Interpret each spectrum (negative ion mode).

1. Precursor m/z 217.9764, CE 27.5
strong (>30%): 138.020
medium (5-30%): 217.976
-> C6H4NO6S-; most likely C6H5NO6S as [M-H]-. No structure assigned. Confidence 0.96.
Peaks:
  m/z 138.020 C6H4NO3-
  m/z 217.976 C6H4NO6S- precursor
Candidates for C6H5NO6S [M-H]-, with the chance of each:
  0.22 4-Nitrophenyl sulfate, O=[N+]([O-])c1ccc(OS(=O)(=O)O)cc1
  0.78 other

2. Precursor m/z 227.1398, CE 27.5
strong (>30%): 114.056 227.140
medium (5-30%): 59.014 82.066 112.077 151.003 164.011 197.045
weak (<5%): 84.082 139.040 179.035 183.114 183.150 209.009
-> Tentatively Leucylproline, CC(C)CC(N)C(=O)N1CCCC1C(=O)O or a related isomer (C11H20N2O3, [M-H]-). Likely class: Carboxylic acids and derivatives. Confidence 0.70.
Peaks:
  m/z 59.014 C2H3O2-
  m/z 82.066 C5H8N-
  m/z 112.077 C6H10NO-
  m/z 114.056 C5H8NO2-
  m/z 139.040 C7H7O3-
  m/z 183.114 C9H15N2O2-
  m/z 227.140 C11H19N2O3- precursor
Candidates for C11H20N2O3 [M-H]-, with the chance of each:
  0.70 Leucylproline, CC(C)CC(N)C(=O)N1CCCC1C(=O)O
  0.08 H-Ile-Pro-OH, CCC(C)C(N)C(=O)N1CCCC1C(=O)O
  0.22 other

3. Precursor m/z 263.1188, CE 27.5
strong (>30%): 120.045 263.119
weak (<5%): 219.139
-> [M-H]- of C17H16N2O; best candidate, uncertain: N-[2-(1H-indol-3-yl)ethyl]benzamide, O=C(NCCc1c[nH]c2ccccc12)c1ccccc1. Confidence 0.56.
Peaks:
  m/z 120.045 C7H6NO-
  m/z 263.119 C17H15N2O- precursor
Candidates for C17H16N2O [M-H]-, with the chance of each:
  0.56 N-[2-(1H-indol-3-yl)ethyl]benzamide, O=C(NCCc1c[nH]c2ccccc12)c1ccccc1
  0.44 other

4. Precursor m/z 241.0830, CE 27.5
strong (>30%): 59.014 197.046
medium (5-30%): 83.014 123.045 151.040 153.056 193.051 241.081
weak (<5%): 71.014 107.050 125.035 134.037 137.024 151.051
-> C10H13N2O5-; most likely C10H14N2O5 as [M-H]-. No structure assigned. Confidence 0.77.
Peaks:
  m/z 59.014 C2H3O2-
  m/z 83.014 C4H3O2-
  m/z 123.045 C7H7O2-
  m/z 125.035 C5H5N2O2-
  m/z 137.024 C7H5O3-
  m/z 151.040 C8H7O3-
  m/z 153.056 C8H9O3-
  m/z 197.046 C9H9O5-
  m/z 241.081 C10H13N2O5- precursor

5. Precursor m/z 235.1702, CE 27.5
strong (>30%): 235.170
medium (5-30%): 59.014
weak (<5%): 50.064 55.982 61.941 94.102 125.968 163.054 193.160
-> C15H23O2-; most likely C15H24O2 as [M-H]-. No structure assigned. Confidence 0.90.
Peaks:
  m/z 59.014 C2H3O2-
  m/z 193.160 C13H21O-
  m/z 235.170 C15H23O2- precursor

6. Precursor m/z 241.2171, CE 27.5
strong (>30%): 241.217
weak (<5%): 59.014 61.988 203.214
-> Composition C15H29O2-; not identified further.

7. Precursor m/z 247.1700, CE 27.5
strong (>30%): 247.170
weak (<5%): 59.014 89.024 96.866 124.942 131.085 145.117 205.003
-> C16H23O2-; most likely C16H24O2 as [M-H]-. No structure assigned.

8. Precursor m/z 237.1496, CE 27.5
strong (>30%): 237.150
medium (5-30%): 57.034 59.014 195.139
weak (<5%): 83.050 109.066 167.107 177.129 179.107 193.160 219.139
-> Tentatively the lipid FA 14:3;O (C14H22O3, [M-H]-). Confidence 0.51.
Peaks:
  m/z 57.034 C3H5O-
  m/z 59.014 C2H3O2-
  m/z 83.050 C5H7O-
  m/z 109.066 C7H9O-
  m/z 167.107 C10H15O2-
  m/z 177.129 C12H17O-
  m/z 179.107 C11H15O2-
  m/z 193.160 C13H21O-
  m/z 195.139 C12H19O2-
  m/z 219.139 C14H19O2-
  m/z 237.150 C14H21O3- precursor

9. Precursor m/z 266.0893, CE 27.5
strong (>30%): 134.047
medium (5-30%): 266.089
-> [M-H]- of C10H13N5O4, probably Adenosine, Nc1ncnc2c1ncn2C1OC(CO)C(O)C1O. Confidence 0.78.
Peaks:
  m/z 134.047 C5H4N5- deprotonated adenine
  m/z 266.089 C10H12N5O4- precursor
Candidates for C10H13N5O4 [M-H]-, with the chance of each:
  0.78 Adenosine, Nc1ncnc2c1ncn2C1OC(CO)C(O)C1O
  0.22 other

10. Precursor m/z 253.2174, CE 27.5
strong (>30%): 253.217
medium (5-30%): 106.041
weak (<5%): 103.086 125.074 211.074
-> Ion formula probably C16H29O2-.

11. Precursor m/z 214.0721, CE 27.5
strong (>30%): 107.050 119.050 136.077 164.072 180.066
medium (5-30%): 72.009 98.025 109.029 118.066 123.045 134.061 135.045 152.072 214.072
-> C9H12NO5-; most likely C9H13NO5 as [M-H]-. No structure assigned. Likely class: Carboxylic acids and derivatives. Confidence 0.78.
Peaks:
  m/z 72.009 C2H2NO2-
  m/z 98.025 C4H4NO2-
  m/z 107.050 C7H7O-
  m/z 109.029 C6H5O2-
  m/z 118.066 C8H8N-
  m/z 119.050 C8H7O-
  m/z 123.045 C7H7O2-
  m/z 134.061 C8H8NO-
  m/z 135.045 C8H7O2-
  m/z 136.077 C8H10NO-
  m/z 152.072 C8H10NO2-
  m/z 214.072 C9H12NO5- precursor

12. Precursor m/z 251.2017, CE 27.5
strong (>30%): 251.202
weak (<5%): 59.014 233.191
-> Tentatively the lipid FA 16:2 (C16H28O2, [M-H]-). Confidence 0.55.
Peaks:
  m/z 59.014 C2H3O2-
  m/z 233.191 C16H25O-
  m/z 251.202 C16H27O2- precursor

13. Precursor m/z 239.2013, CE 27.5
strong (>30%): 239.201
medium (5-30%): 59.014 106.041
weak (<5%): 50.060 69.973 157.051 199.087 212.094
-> Ion formula probably C15H27O2-.

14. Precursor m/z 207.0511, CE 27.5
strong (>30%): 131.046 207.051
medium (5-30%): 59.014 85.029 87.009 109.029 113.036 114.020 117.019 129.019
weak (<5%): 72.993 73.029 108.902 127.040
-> C7H11O7-; most likely C7H12O7 as [M-H]-. No structure assigned. Confidence 0.89.
Peaks:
  m/z 59.014 C2H3O2-
  m/z 72.993 C2HO3-
  m/z 73.029 C3H5O2-
  m/z 85.029 C4H5O2-
  m/z 87.009 C3H3O3-
  m/z 109.029 C6H5O2-
  m/z 117.019 C4H5O4-
  m/z 127.040 C6H7O3-
  m/z 129.019 C5H5O4-
  m/z 207.051 C7H11O7- precursor
Candidates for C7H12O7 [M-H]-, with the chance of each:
  0.05 3,4,5-trihydroxy-6-(hydroxymethyl)oxane-2-carboxylic acid, O=C(O)C1OC(CO)C(O)C(O)C1O
  0.04 4-o-methyl-alpha-glucuronic acid, COC1C(C(=O)O)OC(O)C(O)C1O
  0.03 methyl beta-glucuronoside, COC1OC(C(=O)O)C(O)C(O)C1O
  0.88 other

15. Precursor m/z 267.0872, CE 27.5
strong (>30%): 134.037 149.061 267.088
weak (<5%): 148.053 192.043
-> [M-H]- of C13H16O6; best candidate, uncertain: COc1cc(C=CC(=O)O)ccc1OCC(O)CO. Likely class: Cinnamic acids and derivatives. Confidence 0.68.
Peaks:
  m/z 134.037 C8H6O2-•
  m/z 149.061 C9H9O2-
  m/z 267.088 C13H15O6- precursor
Candidates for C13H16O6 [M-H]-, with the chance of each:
  0.68 COc1cc(C=CC(=O)O)ccc1OCC(O)CO
  0.03 1-feruloyl-glycerol, COc1cc(C=CC(=O)OCC(O)CO)ccc1O
  0.29 other

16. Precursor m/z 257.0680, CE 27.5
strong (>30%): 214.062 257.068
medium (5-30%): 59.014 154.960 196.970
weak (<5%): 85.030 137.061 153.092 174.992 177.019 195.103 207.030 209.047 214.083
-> Ion formula probably C12H9N4O3-. Confidence 0.55.
Peaks:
  m/z 59.014 C2H3O2-
  m/z 214.062 C11H8N3O2-
  m/z 257.068 C12H9N4O3- precursor

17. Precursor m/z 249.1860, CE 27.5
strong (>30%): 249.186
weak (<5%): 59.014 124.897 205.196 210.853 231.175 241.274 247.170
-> C16H25O2-; most likely C16H26O2 as [M-H]-. No structure assigned. Likely class: Fatty Acyls. Confidence 0.97.
Peaks:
  m/z 59.014 C2H3O2-
  m/z 205.196 C15H25-
  m/z 231.175 C16H23O-
  m/z 249.186 C16H25O2- precursor

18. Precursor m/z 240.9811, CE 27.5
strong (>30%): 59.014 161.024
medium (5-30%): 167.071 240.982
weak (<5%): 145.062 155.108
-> [M-H]- of C9H6O6S; best candidate, uncertain: Umbelliferone sulfate, O=c1ccc2ccc(OS(=O)(=O)O)cc2o1. Confidence 0.51.
Peaks:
  m/z 161.024 C9H5O3-
  m/z 240.982 C9H5O6S- precursor
Candidates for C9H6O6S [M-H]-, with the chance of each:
  0.51 Umbelliferone sulfate, O=c1ccc2ccc(OS(=O)(=O)O)cc2o1
  0.49 other

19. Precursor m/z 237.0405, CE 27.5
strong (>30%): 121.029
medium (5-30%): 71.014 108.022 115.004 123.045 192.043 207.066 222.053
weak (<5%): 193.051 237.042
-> [M-H]- of C11H10O6; best candidate, uncertain: 2-(benzoyloxy)butanedioic acid, O=C(O)CC(OC(=O)c1ccccc1)C(=O)O. Likely class: Benzene and substituted derivatives. Confidence 0.66.
Peaks:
  m/z 71.014 C3H3O2-
  m/z 115.004 C4H3O4-
  m/z 121.029 C7H5O2-
  m/z 123.045 C7H7O2-
  m/z 237.042 C11H9O6- precursor
Candidates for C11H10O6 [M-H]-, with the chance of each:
  0.66 2-(benzoyloxy)butanedioic acid, O=C(O)CC(OC(=O)c1ccccc1)C(=O)O
  0.34 other

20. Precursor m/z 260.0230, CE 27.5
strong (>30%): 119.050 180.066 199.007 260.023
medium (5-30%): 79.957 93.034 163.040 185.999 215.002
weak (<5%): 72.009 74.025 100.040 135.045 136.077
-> [M-H]- of C9H11NO6S, probably tyrosine O-sulfate, NC(Cc1ccc(OS(=O)(=O)O)cc1)C(=O)O. Likely class: Carboxylic acids and derivatives. Confidence 0.76.
Peaks:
  m/z 72.009 C2H2NO2-
  m/z 74.025 C2H4NO2- glycinate
  m/z 93.034 C6H5O-
  m/z 100.040 C4H6NO2-
  m/z 119.050 C8H7O-
  m/z 135.045 C8H7O2-
  m/z 136.077 C8H10NO-
  m/z 163.040 C9H7O3-
  m/z 180.066 C9H10NO3- (piece *Oc1ccc(CC(N)C(=O)O)cc1)
  m/z 199.007 C8H7O4S-
  m/z 215.002 C8H7O5S-
  m/z 260.023 C9H10NO6S- precursor
Candidates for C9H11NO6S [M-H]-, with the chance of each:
  0.76 tyrosine O-sulfate, NC(Cc1ccc(OS(=O)(=O)O)cc1)C(=O)O
  0.24 other

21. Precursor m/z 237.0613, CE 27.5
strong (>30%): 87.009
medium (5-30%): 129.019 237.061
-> [M-H]- of C8H14O8; best candidate, uncertain: O=C(O)C(=O)CC(O)C(O)C(O)C(O)CO. Confidence 0.52.
Peaks:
  m/z 87.009 C3H3O3-
  m/z 129.019 C5H5O4-
  m/z 237.061 C8H13O8- precursor
Candidates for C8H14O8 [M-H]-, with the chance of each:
  0.52 O=C(O)C(=O)CC(O)C(O)C(O)C(O)CO
  0.26 3-Deoxy-manno-oct-2-ulosonic acid, O=C(O)C1(O)CC(O)C(O)C(C(O)CO)O1
  0.22 other

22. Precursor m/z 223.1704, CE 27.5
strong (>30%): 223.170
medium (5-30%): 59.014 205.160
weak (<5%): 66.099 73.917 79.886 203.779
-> Tentatively the lipid FA 14:2 (C14H24O2, [M-H]-). Confidence 0.66.
Peaks:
  m/z 59.014 C2H3O2-
  m/z 205.160 C14H21O-
  m/z 223.170 C14H23O2- precursor

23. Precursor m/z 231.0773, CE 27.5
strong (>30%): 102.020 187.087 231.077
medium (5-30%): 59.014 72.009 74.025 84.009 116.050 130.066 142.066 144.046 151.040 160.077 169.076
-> [M-H]- of C12H12N2O3; best candidate, uncertain: O=CNC(Cc1c[nH]c2ccccc12)C(=O)O. Confidence 0.67.
Peaks:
  m/z 59.014 C2H3O2-
  m/z 72.009 C2H2NO2-
  m/z 74.025 C2H4NO2-
  m/z 84.009 C3H2NO2-
  m/z 102.020 C3H4NO3-
  m/z 116.050 C8H6N-
  m/z 130.066 C9H8N-
  m/z 142.066 C10H8N-
  m/z 144.046 C9H6NO-
  m/z 151.040 C8H7O3-
  m/z 160.077 C10H10NO-
  m/z 187.087 C11H11N2O-
  m/z 231.077 C12H11N2O3- precursor
Candidates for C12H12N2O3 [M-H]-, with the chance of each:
  0.67 O=CNC(Cc1c[nH]c2ccccc12)C(=O)O
  0.05 2-amino-3-(4-formyl-1H-indol-3-yl)propanoic acid, NC(Cc1c[nH]c2cccc(C=O)c12)C(=O)O
  0.03 3-amino-4-(1H-indol-3-yl)-2-oxobutanoic acid, NC(Cc1c[nH]c2ccccc12)C(=O)C(=O)O
  0.25 other

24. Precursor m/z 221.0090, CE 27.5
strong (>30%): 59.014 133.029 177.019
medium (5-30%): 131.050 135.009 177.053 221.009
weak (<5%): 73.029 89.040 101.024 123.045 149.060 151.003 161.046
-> Tentatively O=C(O)c1cc(=O)c2c(O)cc(O)cc2o1 or a related isomer (C10H6O6, [M-H]-). Confidence 0.50.
Peaks:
  m/z 89.040 C7H5-
  m/z 133.029 C8H5O2-
  m/z 177.019 C9H5O4-
  m/z 221.009 C10H5O6- precursor
Candidates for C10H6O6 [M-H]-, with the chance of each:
  0.34 O=C(O)c1cc(=O)c2c(O)cc(O)cc2o1
  0.66 other

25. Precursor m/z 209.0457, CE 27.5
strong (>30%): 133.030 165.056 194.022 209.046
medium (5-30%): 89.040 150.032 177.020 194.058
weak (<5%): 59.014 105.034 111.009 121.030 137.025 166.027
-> [M-H]- of C10H10O5; probably Hydroxyferulic acid, COc1cc(C=CC(=O)O)cc(O)c1O or a near isomer. Confidence 0.82.
Peaks:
  m/z 89.040 C7H5-
  m/z 121.030 C7H5O2-
  m/z 133.030 C8H5O2-
  m/z 150.032 C8H6O3-•
  m/z 165.056 C9H9O3-
  m/z 177.020 C9H5O4-
  m/z 194.022 C9H6O5-•
  m/z 209.046 C10H9O5- precursor
Candidates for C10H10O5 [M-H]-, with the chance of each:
  0.48 Hydroxyferulic acid, COc1cc(C=CC(=O)O)cc(O)c1O
  0.06 4,7-dihydroxy-3-methoxy-3-methyl-2-benzofuran-1-one, COC1(C)OC(=O)c2c(O)ccc(O)c21
  0.04 3-acetyl-4-hydroxy-5-methoxybenzoic acid, COc1cc(C(=O)O)cc(C(C)=O)c1O
  0.42 other

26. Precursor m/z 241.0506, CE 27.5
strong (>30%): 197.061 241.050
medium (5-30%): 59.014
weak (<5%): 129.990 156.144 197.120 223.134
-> C14H9O4-; most likely C14H10O4 as [M-H]-. No structure assigned. Confidence 0.72.
Peaks:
  m/z 59.014 C2H3O2-
  m/z 197.061 C13H9O2-
  m/z 241.050 C14H9O4- precursor

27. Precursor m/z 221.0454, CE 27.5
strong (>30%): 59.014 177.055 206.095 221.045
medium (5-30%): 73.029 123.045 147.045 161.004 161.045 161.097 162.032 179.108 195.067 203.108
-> C11H9O5-; most likely C11H10O5 as [M-H]-. No structure assigned. Confidence 0.81.
Peaks:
  m/z 59.014 C2H3O2-
  m/z 73.029 C3H5O2-
  m/z 123.045 C7H7O2-
  m/z 147.045 C9H7O2-
  m/z 162.032 C9H6O3-•
  m/z 177.055 C10H9O3-
  m/z 221.045 C11H9O5- precursor

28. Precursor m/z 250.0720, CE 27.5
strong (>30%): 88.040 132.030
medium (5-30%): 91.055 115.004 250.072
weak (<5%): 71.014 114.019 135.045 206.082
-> [M-H]- of C12H13NO5, probably Phenylacetylaspartic acid, O=C(O)CC(NC(=O)Cc1ccccc1)C(=O)O. Likely class: Carboxylic acids and derivatives. Confidence 0.85.
Peaks:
  m/z 88.040 C3H6NO2-
  m/z 91.055 C7H7- (piece *Cc1ccccc1)
  m/z 114.019 C4H4NO3-
  m/z 115.004 C4H3O4- (piece *C(CC(=O)O)C(=O)O)
  m/z 132.030 C4H6NO4- (piece *NC(CC(=O)O)C(=O)O)
  m/z 250.072 C12H12NO5- precursor
Candidates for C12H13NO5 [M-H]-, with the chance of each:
  0.85 Phenylacetylaspartic acid, O=C(O)CC(NC(=O)Cc1ccccc1)C(=O)O
  0.15 other

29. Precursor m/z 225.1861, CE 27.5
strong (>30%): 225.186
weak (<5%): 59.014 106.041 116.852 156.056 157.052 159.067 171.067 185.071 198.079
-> Small ions: 59.014 C2H3O2-. No formula scored well. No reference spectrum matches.

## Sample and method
Study organism: Oryza sativa
MS platform: Q Exactive
Project: Reference metabolome of Oryza sativa, several tissues, redundant spectra removed
